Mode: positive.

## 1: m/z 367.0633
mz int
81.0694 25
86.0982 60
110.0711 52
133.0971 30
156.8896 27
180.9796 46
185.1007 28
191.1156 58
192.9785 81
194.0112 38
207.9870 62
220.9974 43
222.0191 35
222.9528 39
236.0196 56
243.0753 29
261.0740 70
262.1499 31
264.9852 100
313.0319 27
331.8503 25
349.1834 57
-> Precursor loses 3 H2O to 313.0319. Low-mass fragments fit 81.0694 C6H9+. Observed at 3.5 min.

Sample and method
Organism: Homo sapiens
Instrument: 6545 Q-TOF LC/MS
Method: reversed-phase LC
Dose: 5 uL injection
Data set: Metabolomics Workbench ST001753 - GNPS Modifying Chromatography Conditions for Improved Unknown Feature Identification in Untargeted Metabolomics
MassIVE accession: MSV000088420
